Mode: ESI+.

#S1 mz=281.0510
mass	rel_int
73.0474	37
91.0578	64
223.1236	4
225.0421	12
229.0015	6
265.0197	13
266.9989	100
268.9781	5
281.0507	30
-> Reads as siloxane background ion. Eluted at 0.0 min.

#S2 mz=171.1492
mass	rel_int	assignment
53.0019	2
55.0550	13	C4H7+
72.0450	95	C3H6NO+
83.0860	25	C6H11+
89.0714	100	C3H9N2O+
100.1119	5	C6H14N+
116.9661	3
118.9632	3
124.8697	2
137.9502	2
142.1466	4
148.9765	3
162.8064	2
171.1492	96	C9H19N2O+ (precursor)
-> Likely formula C9H18N2O ([M+H]+, ion C9H19N2O+). Eluted at 0.1 min.
Structure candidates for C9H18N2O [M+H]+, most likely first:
- 3-Cyclohexyl-1,1-dimethylurea, CN(C)C(=O)NC1CCCCC1, p=0.28
- something else, p=0.72

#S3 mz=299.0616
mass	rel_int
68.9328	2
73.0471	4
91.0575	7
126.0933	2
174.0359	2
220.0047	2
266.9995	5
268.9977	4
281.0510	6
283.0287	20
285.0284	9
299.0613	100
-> Reads as metal adduct ion. Eluted at 0.1 min.

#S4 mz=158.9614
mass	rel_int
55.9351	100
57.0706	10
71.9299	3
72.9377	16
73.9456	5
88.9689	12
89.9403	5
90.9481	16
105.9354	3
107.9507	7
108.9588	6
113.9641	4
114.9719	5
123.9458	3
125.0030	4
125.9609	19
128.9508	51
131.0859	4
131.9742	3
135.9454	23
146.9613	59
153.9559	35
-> Reads as inorganic or metal-containing ion. Eluted at 0.1 min.

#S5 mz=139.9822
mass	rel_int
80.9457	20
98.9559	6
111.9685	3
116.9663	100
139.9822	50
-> Reads as inorganic or metal-containing ion. Eluted at 0.2 min.

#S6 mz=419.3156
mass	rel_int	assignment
57.0706	47	C4H9+
71.0861	100	C5H11+
85.1016	46	C6H13+
140.0126	5
149.0233	91	C8H5O3+
171.7894	4
197.1202	4
377.7455	4
-> Likely formula C26H42O4 ([M+H]+, ion C26H43O4+). Eluted at 0.2 min.
Structure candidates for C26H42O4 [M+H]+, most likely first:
- Diisononyl phthalate, CC(C)CCCCCCOC(=O)c1ccccc1C(=O)OCCCCCCC(C)C, p=0.30
- Bis(3,5,5-trimethylhexyl) phthalate, CC(CCOC(=O)c1ccccc1C(=O)OCCC(C)CC(C)(C)C)CC(C)(C)C, p=0.05
- bis(2,4-dimethylheptyl) benzene-1,2-dicarboxylate, CCCC(C)CC(C)COC(=O)c1ccccc1C(=O)OCC(C)CC(C)CCC, p=0.03
- something else, p=0.62

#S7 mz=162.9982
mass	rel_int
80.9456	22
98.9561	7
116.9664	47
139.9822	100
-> Reads as inorganic or metal-containing ion. Eluted at 0.2 min.

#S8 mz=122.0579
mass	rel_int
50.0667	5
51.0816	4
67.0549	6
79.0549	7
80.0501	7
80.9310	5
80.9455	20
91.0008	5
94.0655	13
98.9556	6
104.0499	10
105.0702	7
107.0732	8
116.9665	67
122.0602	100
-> Likely formula C7H7NO ([M+H]+, ion C7H8NO+). Eluted at 0.3 min.

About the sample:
The study covers: Botrytis cinerea, Bacillus subtilis
MS platform: Q Exactive HF
Method: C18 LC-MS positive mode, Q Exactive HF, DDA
Project: Botrytis-Bacillus - Interaction
Accession: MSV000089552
